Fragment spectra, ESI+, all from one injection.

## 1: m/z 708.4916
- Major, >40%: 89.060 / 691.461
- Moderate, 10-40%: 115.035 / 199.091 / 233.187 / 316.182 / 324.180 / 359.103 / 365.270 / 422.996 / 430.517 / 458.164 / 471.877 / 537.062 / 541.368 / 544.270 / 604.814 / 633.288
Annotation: The ion is C36H70NO12+. A better scan would help confirm this. Observed at 409 s.

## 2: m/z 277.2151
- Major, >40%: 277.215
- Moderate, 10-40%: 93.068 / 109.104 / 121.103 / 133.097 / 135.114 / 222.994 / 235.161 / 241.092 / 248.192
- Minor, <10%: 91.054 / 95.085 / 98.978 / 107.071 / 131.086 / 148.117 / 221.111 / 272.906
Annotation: Tentative composition C18H29O2+. Observed at 410 s.

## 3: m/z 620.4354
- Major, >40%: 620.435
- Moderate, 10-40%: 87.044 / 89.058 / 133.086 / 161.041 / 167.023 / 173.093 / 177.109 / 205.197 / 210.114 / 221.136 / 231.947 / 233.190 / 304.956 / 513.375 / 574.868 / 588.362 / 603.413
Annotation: The ion is C32H62NO10+. A better scan would help confirm this. Observed at 414 s.

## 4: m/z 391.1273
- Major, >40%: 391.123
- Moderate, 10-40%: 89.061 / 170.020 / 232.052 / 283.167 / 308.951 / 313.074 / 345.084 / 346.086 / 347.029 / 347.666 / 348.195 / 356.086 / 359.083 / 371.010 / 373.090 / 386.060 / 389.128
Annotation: Mass differences fit C2H6O to 345.084. Fragments with one fitting formula: 89.061 C4H9O2+. Observed at 418 s.

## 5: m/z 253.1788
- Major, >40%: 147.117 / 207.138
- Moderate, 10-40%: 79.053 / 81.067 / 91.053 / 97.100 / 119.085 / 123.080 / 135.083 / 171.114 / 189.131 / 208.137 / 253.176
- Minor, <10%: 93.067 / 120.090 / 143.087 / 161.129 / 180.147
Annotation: Ion C15H25O3+, likely [M+H]+ of C15H24O3; structure open. A better scan would help confirm this. Confidence 0.78. Observed at 426 s.
Annotated peaks: 79.053: C6H7+; 91.053: C7H7+; 97.100: C7H13+; 119.085: C9H11+; 123.080: C8H11O+; 147.117: C11H15+; 207.138: C13H19O2+

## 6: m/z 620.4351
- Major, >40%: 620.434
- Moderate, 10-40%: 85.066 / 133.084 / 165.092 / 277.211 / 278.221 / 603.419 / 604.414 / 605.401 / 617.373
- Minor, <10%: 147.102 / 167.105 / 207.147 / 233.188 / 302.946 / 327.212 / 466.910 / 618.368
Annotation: Tentative composition C32H62NO10+. A better scan would help confirm this. Observed at 430 s.

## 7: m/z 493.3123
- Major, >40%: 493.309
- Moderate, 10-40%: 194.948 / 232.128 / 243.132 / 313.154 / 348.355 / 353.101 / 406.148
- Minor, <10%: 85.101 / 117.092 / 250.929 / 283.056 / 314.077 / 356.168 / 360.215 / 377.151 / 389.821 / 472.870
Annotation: Tentative composition C26H46NaO7+. This ion alone may not settle the call. Observed at 430 s.

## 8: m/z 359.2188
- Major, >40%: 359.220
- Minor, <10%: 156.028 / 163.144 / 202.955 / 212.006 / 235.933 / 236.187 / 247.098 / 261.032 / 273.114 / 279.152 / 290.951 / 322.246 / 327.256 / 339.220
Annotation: Tentative composition C20H32NaO4+. A better scan would help confirm this. Observed at 430 s.

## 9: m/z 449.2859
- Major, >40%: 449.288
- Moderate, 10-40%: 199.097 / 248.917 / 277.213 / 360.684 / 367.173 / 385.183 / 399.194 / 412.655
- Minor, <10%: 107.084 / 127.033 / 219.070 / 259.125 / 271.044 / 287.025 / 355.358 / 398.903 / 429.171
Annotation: Tentative composition C24H42NaO6+. This ion alone may not settle the call. Observed at 431 s.

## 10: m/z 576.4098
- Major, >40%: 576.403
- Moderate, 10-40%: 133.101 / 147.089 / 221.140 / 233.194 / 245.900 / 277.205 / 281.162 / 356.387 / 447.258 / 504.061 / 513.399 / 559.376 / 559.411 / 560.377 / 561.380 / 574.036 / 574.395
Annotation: The ion is C30H58NO9+. A better scan would help confirm this. Observed at 431 s.

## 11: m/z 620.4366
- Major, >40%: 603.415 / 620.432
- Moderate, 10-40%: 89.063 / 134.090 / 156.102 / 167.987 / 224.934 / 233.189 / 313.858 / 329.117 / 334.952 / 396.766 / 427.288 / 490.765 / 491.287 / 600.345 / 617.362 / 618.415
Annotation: Tentative composition C32H62NO10+. Observed at 432 s.

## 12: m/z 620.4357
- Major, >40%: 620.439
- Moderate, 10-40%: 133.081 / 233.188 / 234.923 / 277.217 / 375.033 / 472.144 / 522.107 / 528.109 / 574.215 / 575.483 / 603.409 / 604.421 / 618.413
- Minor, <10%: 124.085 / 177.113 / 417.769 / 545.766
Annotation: Tentative composition C32H62NO10+. Observed at 434 s.

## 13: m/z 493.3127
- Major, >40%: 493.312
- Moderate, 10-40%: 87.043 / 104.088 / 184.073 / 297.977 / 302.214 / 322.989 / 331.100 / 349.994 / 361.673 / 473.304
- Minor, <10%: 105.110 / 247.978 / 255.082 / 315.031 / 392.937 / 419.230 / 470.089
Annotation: Mass differences fit HF to 473.304. Fragments with one fitting formula: 87.043 C4H7O2+. Observed at 434 s.

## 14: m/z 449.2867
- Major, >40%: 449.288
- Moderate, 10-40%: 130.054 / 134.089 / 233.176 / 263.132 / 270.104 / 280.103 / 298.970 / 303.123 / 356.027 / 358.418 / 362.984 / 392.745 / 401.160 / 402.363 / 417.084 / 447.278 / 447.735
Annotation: The ion is C24H42NaO6+. This ion alone may not settle the call. Some main peaks are unassigned, so the spectrum may be mixed. Observed at 434 s.

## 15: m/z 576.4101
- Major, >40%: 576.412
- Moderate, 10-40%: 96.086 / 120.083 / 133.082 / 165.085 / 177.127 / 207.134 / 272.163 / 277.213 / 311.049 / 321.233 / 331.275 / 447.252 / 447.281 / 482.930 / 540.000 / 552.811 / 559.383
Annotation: The ion is C30H58NO9+. A better scan would help confirm this. Observed at 434 s.

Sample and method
Organism: Citrus sinensis
Mass spectrometer: maXis 4G
Material: leaf
Extract: ethanol (100%)
Study: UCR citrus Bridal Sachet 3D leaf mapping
